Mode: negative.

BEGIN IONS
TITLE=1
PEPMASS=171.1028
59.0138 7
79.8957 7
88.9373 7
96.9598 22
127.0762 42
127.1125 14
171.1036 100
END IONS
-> Best ion formula, uncertain: C9H15O3-. (p = 0.90) The spectrum may be mixed. Observed at 19.8 min. Collision energy 40.
Assigned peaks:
171.1036 precursor
127.1125 C8H15O-
127.0762 C7H11O2-
59.0138 C2H3O2-

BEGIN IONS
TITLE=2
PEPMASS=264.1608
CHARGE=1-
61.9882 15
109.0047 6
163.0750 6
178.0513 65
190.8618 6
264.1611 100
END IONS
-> Best ion formula, uncertain: C15H22NO3-. (p = 0.71). Observed at 19.8 min. Collision energy 40.
Assigned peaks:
264.1611 precursor
178.0513 C9H8NO3-

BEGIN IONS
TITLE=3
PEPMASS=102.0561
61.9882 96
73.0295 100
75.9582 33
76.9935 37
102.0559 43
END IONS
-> The ion is C4H8NO2-. Observed at 19.8 min. Collision energy 40.

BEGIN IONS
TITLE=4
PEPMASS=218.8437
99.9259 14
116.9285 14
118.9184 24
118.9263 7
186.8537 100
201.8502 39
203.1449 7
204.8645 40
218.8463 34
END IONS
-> Likely inorganic or metal-containing ion. (p = 0.80) The spectrum may be mixed. Observed at 19.8 min. Collision energy 40.

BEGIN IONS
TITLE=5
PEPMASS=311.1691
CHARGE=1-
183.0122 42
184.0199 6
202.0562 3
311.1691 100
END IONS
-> [M-H]- of C17H28O3S; probably C11-LAS, CCCCCCC(CCCC)c1ccc(S(=O)(=O)O)cc1 or a near isomer. This scan alone may not settle the call. (p = 0.77). Observed at 19.8 min. Collision energy 40.
Assigned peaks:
311.1691 precursor
184.0199 C8H8O3S-•
183.0122 C8H7O3S-
Possible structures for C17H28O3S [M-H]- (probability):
4-undecan-3-ylbenzenesulfonic acid, CCCCCCCCC(CC)c1ccc(S(=O)(=O)O)cc1 0.22
C11-LAS, CCCCCCC(CCCC)c1ccc(S(=O)(=O)O)cc1 0.11
4-undecylbenzenesulfonic acid, CCCCCCCCCCCc1ccc(S(=O)(=O)O)cc1 0.04
something else 0.63

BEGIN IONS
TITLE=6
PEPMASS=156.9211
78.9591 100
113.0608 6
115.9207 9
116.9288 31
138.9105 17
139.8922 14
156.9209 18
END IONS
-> Likely inorganic or metal-containing ion. (p = 0.80) The spectrum may be mixed. Observed at 19.8 min. Collision energy 40.

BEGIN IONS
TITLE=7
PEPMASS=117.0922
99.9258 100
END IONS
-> Best ion formula, uncertain: C6H13O2-. The spectrum may be mixed. Observed at 19.8 min. Collision energy 40.

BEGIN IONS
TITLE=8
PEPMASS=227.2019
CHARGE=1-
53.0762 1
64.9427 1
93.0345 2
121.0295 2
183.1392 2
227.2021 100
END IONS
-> C14H27O2-; most likely C14H28O2 as [M-H]-. No structure assigned. Observed at 19.8 min. Collision energy 40.

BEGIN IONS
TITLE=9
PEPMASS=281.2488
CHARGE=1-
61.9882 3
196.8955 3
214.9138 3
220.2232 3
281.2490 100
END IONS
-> The ion is C18H33O2-. Observed at 19.8 min. Collision energy 40.

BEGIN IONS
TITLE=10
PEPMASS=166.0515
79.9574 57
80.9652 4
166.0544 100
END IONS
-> C5H12NO3S-; most likely C5H13NO3S as [M-H]-. No structure assigned. Class: Organic sulfonic acids and derivatives. (p = 0.82). Observed at 19.8 min. Collision energy 40.
Assigned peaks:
166.0544 precursor
80.9652 HO3S-
Possible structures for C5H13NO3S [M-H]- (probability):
5-aminopentane-1-sulfonic acid, NCCCCCS(=O)(=O)O 0.05
2-(propylamino)ethanesulfonic acid, CCCNCCS(=O)(=O)O 0.05
2-methyl-1-(methylamino)propane-1-sulfonic acid, CNC(C(C)C)S(=O)(=O)O 0.04
3-amino-2-methylbutane-2-sulfonic acid, CC(N)C(C)(C)S(=O)(=O)O 0.04
something else 0.82

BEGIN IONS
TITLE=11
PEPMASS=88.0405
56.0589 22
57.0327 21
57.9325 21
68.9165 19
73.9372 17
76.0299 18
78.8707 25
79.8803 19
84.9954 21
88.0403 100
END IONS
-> Best ion formula, uncertain: C3H6NO2-. Some main peaks are unassigned, so the spectrum may be mixed. Observed at 19.8 min. Collision energy 40.

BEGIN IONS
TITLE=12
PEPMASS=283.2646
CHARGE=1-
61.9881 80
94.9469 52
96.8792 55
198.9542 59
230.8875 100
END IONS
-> Best ion formula, uncertain: C18H35O2-. Some main peaks are unassigned, so the spectrum may be mixed. Observed at 19.8 min. Collision energy 40.

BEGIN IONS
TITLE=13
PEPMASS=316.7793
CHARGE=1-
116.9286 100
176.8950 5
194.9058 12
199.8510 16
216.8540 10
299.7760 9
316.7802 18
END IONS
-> Likely inorganic or metal-containing ion. (p = 0.80). Observed at 19.8 min. Collision energy 40.

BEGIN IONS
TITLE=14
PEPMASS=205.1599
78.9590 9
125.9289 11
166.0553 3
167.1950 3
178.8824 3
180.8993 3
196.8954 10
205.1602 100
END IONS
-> Best ion formula, uncertain: C14H21O-. This spectrum alone may not be enough to confirm it. Observed at 19.8 min. Collision energy 40.

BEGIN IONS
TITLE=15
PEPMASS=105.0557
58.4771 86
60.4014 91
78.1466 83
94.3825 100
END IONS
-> The ion is C4H9O3-. This scan alone may not settle the call. Some main peaks are unassigned, so the spectrum may be mixed. Observed at 19.9 min. Collision energy 40.

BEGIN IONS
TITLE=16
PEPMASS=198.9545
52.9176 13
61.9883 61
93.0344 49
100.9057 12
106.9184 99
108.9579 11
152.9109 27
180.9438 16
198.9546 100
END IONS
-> Formula: undetermined. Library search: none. The spectrum may be mixed. Observed at 19.9 min. Collision energy 40.

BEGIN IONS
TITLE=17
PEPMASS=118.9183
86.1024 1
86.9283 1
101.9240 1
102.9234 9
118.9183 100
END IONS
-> Likely inorganic or metal-containing ion. This scan alone may not settle the call. (p = 0.78). Observed at 19.9 min. Collision energy 40.

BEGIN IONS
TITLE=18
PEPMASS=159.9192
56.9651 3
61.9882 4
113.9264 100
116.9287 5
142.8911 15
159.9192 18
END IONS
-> Likely inorganic or metal-containing ion. (p = 0.80) The spectrum may be mixed. Observed at 19.9 min. Collision energy 40.

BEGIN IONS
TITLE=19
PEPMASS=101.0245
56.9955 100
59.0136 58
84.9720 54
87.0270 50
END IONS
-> The ion is C4H5O3-. The spectrum may be mixed. Observed at 19.9 min. Collision energy 40.

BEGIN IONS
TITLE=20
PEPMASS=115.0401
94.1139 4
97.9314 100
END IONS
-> The ion is C5H7O3-. This scan alone may not settle the call. The spectrum may be mixed. Observed at 19.9 min. Collision energy 40.

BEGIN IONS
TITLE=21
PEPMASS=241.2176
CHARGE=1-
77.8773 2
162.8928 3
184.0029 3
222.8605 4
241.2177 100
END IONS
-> Best ion formula, uncertain: C15H29O2-. Observed at 19.9 min. Collision energy 40.

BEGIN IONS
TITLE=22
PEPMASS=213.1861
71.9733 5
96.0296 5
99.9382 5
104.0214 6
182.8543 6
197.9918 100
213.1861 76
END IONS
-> Best ion formula, uncertain: C13H25O2-. The spectrum may be mixed. Observed at 19.9 min. Collision energy 40.

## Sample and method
Mass spectrometer: Thermo Q Exactive HF-X Orbitrap
Method: negative ion data-dependent MS/MS
Run type: pooled QC
This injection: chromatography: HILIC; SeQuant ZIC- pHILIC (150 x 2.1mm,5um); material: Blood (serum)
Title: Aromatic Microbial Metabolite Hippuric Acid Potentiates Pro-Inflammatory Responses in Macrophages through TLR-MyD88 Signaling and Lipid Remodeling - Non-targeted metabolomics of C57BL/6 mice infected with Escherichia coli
